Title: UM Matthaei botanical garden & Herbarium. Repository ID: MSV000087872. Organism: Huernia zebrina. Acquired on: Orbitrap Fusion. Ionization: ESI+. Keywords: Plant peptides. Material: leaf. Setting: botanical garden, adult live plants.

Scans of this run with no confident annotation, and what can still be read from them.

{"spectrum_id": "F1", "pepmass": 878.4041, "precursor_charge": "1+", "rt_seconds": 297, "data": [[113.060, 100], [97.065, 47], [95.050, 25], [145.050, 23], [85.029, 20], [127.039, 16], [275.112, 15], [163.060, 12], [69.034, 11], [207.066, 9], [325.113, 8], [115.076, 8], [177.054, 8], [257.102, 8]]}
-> Small ions: 115.076 C6H11O2+, 113.060 C6H9O2+, 97.065 C6H9O+, 95.050 C6H7O+, 85.029 C4H5O2+, 69.034 C4H5O+. Formula: undetermined. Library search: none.

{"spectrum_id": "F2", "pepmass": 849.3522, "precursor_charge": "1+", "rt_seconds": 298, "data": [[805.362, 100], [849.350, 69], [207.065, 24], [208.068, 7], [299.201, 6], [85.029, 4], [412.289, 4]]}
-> Tentative composition C40H58NaO18+.
Annotated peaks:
- 85.029 = C4H5O2+
- 207.065 = C11H11O4+
- 299.201 = C20H27O2+
- 805.362 = C39H58NaO16+
- 849.350 = C40H58NaO18+ (precursor)

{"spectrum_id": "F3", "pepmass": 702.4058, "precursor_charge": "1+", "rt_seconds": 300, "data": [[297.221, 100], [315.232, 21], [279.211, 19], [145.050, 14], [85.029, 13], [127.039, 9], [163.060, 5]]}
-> Tentative composition C35H60NO13+. Likely class: Steroids and steroid derivatives.
Annotated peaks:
- 85.029 = C4H5O2+
- 163.060 = C6H11O5+
- 279.211 = C21H27+
- 297.221 = C21H29O+
- 315.232 = C21H31O2+

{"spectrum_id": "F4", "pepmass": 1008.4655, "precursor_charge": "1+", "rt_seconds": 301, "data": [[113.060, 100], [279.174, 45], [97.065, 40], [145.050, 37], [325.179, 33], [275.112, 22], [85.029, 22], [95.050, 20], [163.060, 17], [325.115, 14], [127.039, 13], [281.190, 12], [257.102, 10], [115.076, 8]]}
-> Ion C46H74NO23+, likely [M+NH4]+ of C46H70O23; structure open.
Annotated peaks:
- 85.029 = C4H5O2+
- 95.050 = C6H7O+
- 97.065 = C6H9O+
- 113.060 = C6H9O2+
- 115.076 = C6H11O2+
- 163.060 = C6H11O5+
- 257.102 = C12H17O6+
- 275.112 = C12H19O7+
- 279.174 = C20H23O+
- 281.190 = C20H25O+
- 325.115 = C12H21O10+
- 325.179 = C21H25O3+

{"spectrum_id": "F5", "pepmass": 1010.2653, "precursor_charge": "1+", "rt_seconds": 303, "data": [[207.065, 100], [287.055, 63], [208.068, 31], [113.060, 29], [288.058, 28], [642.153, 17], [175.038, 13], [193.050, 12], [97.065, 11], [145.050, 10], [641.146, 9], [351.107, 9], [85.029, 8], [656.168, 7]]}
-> Ion C48H49O24+, likely [M+H]+ of C48H48O24; structure open. The selected precursor is its M+1 isotope peak.

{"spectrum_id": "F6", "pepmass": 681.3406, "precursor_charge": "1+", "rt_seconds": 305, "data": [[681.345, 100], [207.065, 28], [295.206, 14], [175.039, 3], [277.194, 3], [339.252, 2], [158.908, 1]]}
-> Candidate ion formulas, none certain: C42H49O8+ (score 0.15, explains 92%). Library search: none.

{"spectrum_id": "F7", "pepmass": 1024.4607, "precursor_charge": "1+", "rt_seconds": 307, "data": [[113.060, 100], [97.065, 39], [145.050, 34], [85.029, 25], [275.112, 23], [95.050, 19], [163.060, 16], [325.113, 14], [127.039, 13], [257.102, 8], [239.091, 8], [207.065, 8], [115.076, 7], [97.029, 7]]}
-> Small ions: 115.076 C6H11O2+, 113.060 C6H9O2+, 97.065 C6H9O+, 97.029 C5H5O2+, 95.050 C6H7O+, 85.029 C4H5O2+. Formula: undetermined. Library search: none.

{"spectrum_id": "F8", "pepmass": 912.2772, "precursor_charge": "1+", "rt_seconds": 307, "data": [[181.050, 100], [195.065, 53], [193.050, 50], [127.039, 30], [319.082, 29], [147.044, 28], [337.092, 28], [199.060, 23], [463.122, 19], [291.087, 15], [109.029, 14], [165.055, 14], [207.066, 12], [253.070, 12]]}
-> Small ions: 109.029 C6H5O2+. Formula: undetermined. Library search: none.

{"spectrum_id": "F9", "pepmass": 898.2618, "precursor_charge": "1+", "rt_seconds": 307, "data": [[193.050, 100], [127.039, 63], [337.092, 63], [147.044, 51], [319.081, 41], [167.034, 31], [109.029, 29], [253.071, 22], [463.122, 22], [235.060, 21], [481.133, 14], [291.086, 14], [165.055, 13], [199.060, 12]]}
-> Small ions: 109.029 C6H5O2+. Formula: undetermined. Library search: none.

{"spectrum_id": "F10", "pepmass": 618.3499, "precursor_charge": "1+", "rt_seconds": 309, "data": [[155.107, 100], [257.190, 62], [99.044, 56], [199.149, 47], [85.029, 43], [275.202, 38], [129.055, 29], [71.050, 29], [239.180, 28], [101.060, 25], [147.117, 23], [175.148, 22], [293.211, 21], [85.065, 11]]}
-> Small ions: 147.117 C11H15+, 129.055 C6H9O3+, 101.060 C5H9O2+, 99.044 C5H7O2+, 85.065 C5H9O+, 85.029 C4H5O2+, 71.050 C4H7O+. Candidate ion formulas, none certain: C30H52NO12+ (score 0.27, explains 97%). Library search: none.

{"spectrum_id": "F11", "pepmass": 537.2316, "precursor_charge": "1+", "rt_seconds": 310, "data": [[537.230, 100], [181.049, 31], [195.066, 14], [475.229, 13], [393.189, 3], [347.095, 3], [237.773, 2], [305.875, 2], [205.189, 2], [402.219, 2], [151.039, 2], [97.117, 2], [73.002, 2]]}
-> Tentative composition C27H37O11+. This scan alone may not settle the call.
Annotated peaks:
- 151.039 = C8H7O3+
- 181.049 = C9H9O4+
- 195.066 = C10H11O4+
- 393.189 = C21H29O7+
- 537.230 = C27H37O11+ (precursor)

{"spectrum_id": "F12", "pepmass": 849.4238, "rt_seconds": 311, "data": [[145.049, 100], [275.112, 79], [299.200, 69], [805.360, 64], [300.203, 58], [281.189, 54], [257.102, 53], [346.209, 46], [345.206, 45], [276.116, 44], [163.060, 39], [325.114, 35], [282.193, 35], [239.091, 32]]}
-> Tentative composition C42H66NaO16+. Another ion of the same compound would help confirm this.
Annotated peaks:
- 163.060 = C6H11O5+
- 239.091 = C12H15O5+
- 257.102 = C12H17O6+
- 275.112 = C12H19O7+
- 276.116 = C19H16O2+•
- 281.189 = C20H25O+
- 299.200 = C20H27O2+
- 325.114 = C12H21O10+
- 345.206 = C21H29O4+
- 805.360 = C39H58NaO16+

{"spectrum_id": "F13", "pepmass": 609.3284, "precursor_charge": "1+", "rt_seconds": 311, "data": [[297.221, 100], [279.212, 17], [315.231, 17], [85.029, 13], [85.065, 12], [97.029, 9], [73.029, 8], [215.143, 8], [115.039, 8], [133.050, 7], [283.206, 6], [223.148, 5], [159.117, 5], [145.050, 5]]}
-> Tentative composition C32H49O11+. Likely class: Steroids and steroid derivatives.
Annotated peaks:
- 73.029 = C3H5O2+
- 85.029 = C4H5O2+
- 85.065 = C5H9O+
- 97.029 = C5H5O2+
- 115.039 = C5H7O3+
- 133.050 = C5H9O4+
- 159.117 = C12H15+
- 215.143 = C15H19O+
- 223.148 = C17H19+
- 279.212 = C21H27+
- 283.206 = C20H27O+
- 297.221 = C21H29O+
- 315.231 = C21H31O2+

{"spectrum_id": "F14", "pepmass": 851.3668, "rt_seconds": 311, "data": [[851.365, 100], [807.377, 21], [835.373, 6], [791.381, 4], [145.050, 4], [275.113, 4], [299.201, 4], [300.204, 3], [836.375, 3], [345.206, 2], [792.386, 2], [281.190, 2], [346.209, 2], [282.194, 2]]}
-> Tentative composition C40H60NaO18+.
Annotated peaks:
- 275.113 = C12H19O7+
- 281.190 = C20H25O+
- 299.201 = C20H27O2+
- 345.206 = C21H29O4+
- 807.377 = C39H60NaO16+
- 851.365 = C40H60NaO18+ (precursor)

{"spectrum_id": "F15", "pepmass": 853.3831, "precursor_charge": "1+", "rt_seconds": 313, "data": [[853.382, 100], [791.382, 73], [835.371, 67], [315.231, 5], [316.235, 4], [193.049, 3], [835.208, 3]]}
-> Ion C40H62NaO18+, likely [M+Na]+ of C40H62O18; structure open.
Annotated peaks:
- 791.382 = C39H60NaO15+
- 835.371 = C40H60NaO17+
- 853.382 = C40H62NaO18+ (precursor)
